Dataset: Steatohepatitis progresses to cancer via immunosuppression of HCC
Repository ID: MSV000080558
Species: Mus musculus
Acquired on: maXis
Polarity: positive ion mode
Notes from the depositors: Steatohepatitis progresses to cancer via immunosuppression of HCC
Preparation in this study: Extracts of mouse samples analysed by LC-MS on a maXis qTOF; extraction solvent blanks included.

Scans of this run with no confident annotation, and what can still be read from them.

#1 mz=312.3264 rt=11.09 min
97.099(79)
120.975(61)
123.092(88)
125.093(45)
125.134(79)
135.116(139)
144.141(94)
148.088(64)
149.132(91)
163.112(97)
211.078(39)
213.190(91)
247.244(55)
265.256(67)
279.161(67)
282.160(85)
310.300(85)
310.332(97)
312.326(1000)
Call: Ion formula probably C20H42NO+. A better scan would help confirm this.

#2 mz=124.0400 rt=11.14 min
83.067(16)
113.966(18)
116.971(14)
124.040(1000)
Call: Ion formula probably C6H6NO2+.

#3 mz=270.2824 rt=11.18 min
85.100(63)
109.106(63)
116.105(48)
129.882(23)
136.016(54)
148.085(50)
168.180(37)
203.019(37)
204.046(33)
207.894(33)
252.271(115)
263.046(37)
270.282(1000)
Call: Ion formula probably C17H36NO+.

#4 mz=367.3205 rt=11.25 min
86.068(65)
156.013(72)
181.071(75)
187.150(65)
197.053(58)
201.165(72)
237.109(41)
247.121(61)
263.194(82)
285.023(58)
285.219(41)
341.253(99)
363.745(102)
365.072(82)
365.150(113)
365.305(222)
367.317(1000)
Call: Ion formula probably C21H44NaO3+. A better scan would help confirm this.

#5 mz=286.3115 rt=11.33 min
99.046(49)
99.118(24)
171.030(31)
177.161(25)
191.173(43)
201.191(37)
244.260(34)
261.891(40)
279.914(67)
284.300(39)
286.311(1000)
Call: Ion formula probably C18H40NO+. A better scan would help confirm this.

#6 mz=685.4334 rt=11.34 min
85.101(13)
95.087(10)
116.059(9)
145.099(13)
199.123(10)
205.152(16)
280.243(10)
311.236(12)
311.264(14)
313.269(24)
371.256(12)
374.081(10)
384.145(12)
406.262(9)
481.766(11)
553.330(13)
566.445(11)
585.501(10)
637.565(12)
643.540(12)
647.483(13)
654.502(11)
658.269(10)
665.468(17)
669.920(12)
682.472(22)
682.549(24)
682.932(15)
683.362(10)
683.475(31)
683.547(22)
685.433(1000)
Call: Ion formula probably C42H63NaO4P+. Another ion of the same compound would help confirm this.

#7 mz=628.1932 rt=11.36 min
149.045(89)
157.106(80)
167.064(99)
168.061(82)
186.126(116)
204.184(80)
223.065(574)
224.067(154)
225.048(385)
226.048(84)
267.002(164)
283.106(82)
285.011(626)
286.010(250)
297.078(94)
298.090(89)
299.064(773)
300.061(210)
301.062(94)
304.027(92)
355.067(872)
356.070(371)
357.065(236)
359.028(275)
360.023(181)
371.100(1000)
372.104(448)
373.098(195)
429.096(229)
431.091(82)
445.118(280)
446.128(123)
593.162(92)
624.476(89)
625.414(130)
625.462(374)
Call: Reads as siloxane background ion.

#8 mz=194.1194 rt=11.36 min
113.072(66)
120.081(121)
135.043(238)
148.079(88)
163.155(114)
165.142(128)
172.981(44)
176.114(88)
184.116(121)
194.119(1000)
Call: C11H16NO2+; most likely C11H15NO2 as [M+H]+. No structure assigned.

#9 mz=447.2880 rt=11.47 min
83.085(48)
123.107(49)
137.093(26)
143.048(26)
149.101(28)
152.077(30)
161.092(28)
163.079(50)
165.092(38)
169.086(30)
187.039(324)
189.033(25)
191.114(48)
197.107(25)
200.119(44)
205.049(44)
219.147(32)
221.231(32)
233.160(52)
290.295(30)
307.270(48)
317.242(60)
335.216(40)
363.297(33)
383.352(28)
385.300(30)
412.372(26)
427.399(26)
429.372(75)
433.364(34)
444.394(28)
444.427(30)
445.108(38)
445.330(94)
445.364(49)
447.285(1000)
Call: Ion formula probably C28H40NaO3+. Another ion of the same compound would help confirm this.

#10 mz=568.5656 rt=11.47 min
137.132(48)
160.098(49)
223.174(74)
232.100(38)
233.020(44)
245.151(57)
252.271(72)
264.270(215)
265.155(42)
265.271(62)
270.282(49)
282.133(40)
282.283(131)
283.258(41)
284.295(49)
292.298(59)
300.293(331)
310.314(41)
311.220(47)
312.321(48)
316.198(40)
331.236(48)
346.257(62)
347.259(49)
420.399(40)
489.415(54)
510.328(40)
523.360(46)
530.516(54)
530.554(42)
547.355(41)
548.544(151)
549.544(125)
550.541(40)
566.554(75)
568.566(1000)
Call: Composition C36H74NO3+; not identified further. A better scan would help confirm this.

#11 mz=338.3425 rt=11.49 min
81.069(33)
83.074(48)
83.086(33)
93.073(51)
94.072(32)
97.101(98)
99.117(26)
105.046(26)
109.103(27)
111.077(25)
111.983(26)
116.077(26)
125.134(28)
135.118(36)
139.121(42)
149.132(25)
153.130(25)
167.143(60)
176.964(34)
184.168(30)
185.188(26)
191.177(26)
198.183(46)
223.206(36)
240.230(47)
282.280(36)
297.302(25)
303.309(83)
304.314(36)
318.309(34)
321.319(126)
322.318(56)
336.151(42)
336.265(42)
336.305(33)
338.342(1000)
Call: A weak lead: FA 22:1 amide, C22H43NO, [M+H]+.
Assigned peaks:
- 81.069 C6H9+
- 83.086 C6H11+
- 97.101 C7H13+
- 99.117 C7H15+
- 109.103 C8H13+
- 125.134 C9H17+
- 135.118 C10H15+
- 149.132 C11H17+
- 167.143 C11H19O+
- 184.168 C11H22NO+
- 223.206 C15H27O+
- 282.280 C18H36NO+
- 303.309 C22H39+
- 321.319 C22H41O+
- 338.342 C22H44NO+ (precursor)

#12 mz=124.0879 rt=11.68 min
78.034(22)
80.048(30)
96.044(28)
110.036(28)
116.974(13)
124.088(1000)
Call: C6H10N3+; most likely C6H9N3 as [M+H]+. No structure assigned.

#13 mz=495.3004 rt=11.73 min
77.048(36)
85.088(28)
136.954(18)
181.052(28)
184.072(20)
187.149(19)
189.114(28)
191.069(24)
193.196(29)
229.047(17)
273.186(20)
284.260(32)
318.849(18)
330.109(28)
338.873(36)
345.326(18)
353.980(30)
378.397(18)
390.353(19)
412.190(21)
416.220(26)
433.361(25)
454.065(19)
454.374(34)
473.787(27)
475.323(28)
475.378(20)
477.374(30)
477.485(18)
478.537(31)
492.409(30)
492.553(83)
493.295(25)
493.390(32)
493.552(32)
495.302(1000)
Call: Ion formula probably C29H45NaO3P+. Another ion of the same compound would help confirm this.

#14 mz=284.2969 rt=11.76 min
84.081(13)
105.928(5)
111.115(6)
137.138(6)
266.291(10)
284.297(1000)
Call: Composition C18H38NO+; not identified further.

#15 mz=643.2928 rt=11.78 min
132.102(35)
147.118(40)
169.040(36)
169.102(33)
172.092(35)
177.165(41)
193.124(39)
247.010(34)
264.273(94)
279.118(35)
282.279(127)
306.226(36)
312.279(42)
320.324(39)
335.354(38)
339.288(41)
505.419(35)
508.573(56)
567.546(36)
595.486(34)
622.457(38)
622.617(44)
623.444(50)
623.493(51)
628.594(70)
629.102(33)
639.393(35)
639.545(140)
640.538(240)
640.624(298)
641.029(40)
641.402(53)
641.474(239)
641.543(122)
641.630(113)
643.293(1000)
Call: Composition C33H50NaO7P2+; not identified further. Another ion of the same compound would help confirm this.

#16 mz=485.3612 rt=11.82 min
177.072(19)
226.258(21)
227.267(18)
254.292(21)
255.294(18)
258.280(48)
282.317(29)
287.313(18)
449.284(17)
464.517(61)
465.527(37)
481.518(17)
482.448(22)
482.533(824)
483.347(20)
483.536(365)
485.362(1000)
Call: Ion formula probably C29H50NaO4+. Another ion of the same compound would help confirm this. Some main peaks are unassigned, so the spectrum may be mixed.
